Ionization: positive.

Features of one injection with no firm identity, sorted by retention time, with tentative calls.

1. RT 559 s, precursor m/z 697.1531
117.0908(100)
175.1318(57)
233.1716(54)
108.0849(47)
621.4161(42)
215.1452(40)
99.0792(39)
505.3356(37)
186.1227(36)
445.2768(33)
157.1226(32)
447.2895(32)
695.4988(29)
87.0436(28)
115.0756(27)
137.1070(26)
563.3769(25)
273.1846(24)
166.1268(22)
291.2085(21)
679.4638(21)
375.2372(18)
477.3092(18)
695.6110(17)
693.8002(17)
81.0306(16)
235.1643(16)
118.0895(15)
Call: Fragments with one fitting formula: 157.1226 C9H17O2+, 137.1070 C8H13N2+, 117.0908 C6H13O2+, 115.0756 C6H11O2+, 87.0436 C4H7O2+. No confident formula. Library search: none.

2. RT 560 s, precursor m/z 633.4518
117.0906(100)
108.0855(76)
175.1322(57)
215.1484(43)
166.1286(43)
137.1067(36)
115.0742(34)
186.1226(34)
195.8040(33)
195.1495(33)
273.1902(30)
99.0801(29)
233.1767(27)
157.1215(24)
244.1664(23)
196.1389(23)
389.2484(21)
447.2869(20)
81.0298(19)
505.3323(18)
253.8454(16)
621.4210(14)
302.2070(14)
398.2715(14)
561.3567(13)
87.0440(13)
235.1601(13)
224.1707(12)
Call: Fragments with one fitting formula: 137.1067 C8H13N2+, 117.0906 C6H13O2+, 99.0801 C6H11O+, 87.0440 C4H7O2+. No confident formula. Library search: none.

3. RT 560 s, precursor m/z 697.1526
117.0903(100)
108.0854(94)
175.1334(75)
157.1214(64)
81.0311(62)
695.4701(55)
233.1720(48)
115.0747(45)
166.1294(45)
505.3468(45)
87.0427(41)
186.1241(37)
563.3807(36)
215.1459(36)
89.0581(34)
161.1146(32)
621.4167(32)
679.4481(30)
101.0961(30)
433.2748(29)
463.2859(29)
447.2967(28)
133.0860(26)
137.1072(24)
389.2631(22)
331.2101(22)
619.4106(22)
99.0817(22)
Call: Fragments with one fitting formula: 137.1072 C8H13N2+, 133.0860 C6H13O3+, 101.0961 C6H13O+. Commonly read as 133.0860 (polyethylene glycol unit), though other structures fit. No confident formula. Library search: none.

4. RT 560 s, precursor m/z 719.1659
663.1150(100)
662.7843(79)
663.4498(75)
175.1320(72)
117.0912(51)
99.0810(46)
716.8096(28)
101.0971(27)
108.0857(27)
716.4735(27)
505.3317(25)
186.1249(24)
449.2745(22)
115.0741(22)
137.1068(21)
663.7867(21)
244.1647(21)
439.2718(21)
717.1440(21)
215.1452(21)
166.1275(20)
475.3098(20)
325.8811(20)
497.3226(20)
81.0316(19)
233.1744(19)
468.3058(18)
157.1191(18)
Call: Fragments with one fitting formula: 137.1068 C8H13N2+, 117.0912 C6H13O2+. No confident formula. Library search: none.

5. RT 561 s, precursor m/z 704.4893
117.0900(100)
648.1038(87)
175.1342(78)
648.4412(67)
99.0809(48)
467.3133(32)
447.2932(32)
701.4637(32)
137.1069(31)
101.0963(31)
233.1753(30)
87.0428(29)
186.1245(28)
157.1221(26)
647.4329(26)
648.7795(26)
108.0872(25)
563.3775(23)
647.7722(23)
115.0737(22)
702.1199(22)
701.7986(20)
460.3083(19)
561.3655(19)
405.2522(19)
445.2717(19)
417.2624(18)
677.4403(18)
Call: Fragments with one fitting formula: 157.1221 C9H17O2+, 137.1069 C8H13N2+, 101.0963 C6H13O+, 99.0809 C6H11O+. No confident formula. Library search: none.

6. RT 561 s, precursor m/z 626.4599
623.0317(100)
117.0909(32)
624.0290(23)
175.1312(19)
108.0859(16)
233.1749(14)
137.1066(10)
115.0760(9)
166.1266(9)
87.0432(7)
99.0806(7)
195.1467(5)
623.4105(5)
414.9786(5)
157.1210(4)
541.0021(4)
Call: Fragments with one fitting formula: 137.1066 C8H13N2+, 117.0909 C6H13O2+, 99.0806 C6H11O+, 87.0432 C4H7O2+. No confident formula. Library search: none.

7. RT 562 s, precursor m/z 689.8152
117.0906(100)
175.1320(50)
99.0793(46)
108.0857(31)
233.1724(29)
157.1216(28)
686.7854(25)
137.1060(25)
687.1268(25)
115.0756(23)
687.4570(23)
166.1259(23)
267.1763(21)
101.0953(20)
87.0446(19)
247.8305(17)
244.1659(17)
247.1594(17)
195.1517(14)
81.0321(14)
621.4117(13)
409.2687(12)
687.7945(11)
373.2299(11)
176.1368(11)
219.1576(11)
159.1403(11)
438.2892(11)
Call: Fragments with one fitting formula: 115.0756 C6H11O2+, 87.0446 C4H7O2+. No confident formula. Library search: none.

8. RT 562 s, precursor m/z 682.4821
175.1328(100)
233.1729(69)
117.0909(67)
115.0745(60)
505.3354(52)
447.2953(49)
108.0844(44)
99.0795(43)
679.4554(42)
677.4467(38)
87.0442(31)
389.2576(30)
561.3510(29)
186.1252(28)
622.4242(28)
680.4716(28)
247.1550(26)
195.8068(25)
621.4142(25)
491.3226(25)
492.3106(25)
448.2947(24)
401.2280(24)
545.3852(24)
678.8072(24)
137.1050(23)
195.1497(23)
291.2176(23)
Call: Fragments with one fitting formula: 117.0909 C6H13O2+, 87.0442 C4H7O2+. No confident formula. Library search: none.

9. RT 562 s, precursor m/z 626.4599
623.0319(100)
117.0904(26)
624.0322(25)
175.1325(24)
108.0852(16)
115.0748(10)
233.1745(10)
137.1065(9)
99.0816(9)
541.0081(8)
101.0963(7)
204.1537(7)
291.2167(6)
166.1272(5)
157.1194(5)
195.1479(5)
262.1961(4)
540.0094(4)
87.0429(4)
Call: Fragments with one fitting formula: 137.1065 C8H13N2+, 101.0963 C6H13O+. No confident formula. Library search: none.

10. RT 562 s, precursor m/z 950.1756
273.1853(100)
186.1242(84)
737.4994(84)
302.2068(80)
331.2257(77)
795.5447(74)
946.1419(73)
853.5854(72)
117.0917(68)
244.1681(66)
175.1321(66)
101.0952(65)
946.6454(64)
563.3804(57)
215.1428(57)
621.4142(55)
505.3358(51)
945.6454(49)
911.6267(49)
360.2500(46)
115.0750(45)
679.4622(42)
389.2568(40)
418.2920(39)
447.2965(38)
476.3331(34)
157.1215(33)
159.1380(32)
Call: Fragments with one fitting formula: 159.1380 C9H19O2+, 115.0750 C6H11O2+. No confident formula. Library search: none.

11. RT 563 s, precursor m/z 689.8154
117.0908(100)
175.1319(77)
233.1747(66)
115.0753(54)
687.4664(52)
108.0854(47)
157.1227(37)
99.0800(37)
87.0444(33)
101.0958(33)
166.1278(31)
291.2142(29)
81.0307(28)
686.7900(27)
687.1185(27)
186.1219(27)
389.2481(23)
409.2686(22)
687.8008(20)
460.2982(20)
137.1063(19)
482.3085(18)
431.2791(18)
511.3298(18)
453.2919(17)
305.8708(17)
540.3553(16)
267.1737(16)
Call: Fragments with one fitting formula: 157.1227 C9H17O2+, 117.0908 C6H13O2+, 115.0753 C6H11O2+, 101.0958 C6H13O+, 87.0444 C4H7O2+. No confident formula. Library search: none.

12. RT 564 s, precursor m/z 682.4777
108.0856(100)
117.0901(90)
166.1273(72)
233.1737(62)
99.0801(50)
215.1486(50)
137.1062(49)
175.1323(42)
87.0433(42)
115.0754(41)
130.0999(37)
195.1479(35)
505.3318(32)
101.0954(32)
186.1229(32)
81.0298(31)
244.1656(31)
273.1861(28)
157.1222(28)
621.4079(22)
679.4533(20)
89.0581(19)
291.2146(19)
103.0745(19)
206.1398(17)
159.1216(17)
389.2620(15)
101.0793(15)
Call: Fragments with one fitting formula: 157.1222 C9H17O2+, 115.0754 C6H11O2+, 99.0801 C6H11O+, 87.0433 C4H7O2+. No confident formula. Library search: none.

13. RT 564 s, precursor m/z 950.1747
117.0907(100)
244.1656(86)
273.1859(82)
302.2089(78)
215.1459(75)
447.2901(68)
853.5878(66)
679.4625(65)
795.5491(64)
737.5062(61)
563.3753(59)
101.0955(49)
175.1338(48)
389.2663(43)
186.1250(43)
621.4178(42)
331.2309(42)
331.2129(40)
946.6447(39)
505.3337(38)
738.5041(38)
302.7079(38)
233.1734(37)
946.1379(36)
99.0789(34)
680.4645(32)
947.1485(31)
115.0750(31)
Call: Fragments with one fitting formula: 117.0907 C6H13O2+, 115.0750 C6H11O2+. No confident formula. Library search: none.

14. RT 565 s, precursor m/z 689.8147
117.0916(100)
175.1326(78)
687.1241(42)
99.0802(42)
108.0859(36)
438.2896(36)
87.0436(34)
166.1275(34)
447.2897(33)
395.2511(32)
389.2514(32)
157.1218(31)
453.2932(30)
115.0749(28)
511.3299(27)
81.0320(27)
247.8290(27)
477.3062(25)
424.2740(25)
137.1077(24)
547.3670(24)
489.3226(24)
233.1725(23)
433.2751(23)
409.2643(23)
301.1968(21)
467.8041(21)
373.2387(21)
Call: Fragments with one fitting formula: 137.1077 C8H13N2+, 117.0916 C6H13O2+, 99.0802 C6H11O+, 87.0436 C4H7O2+. No confident formula. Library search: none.

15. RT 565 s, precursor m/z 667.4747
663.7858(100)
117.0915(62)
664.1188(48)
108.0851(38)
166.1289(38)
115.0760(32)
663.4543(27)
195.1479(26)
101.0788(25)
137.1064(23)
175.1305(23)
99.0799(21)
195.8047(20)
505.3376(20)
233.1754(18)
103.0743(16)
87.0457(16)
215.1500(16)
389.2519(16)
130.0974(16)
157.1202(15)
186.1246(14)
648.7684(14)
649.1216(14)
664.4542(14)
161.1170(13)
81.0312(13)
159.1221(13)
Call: Fragments with one fitting formula: 161.1170 C8H17O3+, 137.1064 C8H13N2+, 130.0974 C5H12N3O+, 117.0915 C6H13O2+. No confident formula. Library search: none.

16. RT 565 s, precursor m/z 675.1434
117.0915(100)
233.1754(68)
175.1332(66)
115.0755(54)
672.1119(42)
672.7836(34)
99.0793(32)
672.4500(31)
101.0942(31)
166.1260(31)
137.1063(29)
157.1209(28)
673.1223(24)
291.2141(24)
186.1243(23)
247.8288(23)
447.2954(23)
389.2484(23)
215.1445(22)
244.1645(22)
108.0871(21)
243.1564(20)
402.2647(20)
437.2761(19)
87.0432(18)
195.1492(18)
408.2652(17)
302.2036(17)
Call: Tentative composition C36H28NaO12+. This scan alone may not settle the call. Some main peaks are unassigned, so the spectrum may be mixed.

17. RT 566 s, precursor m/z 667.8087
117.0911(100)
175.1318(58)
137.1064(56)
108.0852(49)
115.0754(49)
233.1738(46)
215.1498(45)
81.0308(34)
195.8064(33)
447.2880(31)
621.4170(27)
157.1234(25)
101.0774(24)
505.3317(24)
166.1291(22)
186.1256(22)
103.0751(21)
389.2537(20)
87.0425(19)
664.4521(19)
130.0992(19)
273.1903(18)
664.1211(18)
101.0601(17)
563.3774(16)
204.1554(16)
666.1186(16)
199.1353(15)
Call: Fragments with one fitting formula: 137.1064 C8H13N2+, 117.0911 C6H13O2+, 115.0754 C6H11O2+, 103.0751 C5H11O2+, 101.0601 C5H9O2+. No confident formula. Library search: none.

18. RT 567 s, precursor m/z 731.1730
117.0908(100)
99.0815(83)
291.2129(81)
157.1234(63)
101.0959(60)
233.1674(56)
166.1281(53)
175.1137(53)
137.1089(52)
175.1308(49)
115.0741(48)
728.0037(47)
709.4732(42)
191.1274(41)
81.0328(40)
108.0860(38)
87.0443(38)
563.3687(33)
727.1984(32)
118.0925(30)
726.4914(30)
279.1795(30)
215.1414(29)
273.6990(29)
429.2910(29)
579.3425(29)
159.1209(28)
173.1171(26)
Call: Fragments with one fitting formula: 173.1171 C9H17O3+, 117.0908 C6H13O2+, 101.0959 C6H13O+, 87.0443 C4H7O2+. No confident formula. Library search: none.

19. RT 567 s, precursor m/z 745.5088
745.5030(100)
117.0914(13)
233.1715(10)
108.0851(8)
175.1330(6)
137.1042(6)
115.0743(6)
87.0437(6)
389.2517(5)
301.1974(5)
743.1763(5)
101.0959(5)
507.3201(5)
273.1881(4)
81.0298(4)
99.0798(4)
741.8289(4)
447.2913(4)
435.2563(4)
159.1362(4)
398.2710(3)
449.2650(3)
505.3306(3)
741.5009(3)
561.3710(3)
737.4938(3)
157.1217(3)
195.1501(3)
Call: Fragments with one fitting formula: 117.0914 C6H13O2+, 101.0959 C6H13O+, 87.0437 C4H7O2+. No confident formula. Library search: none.
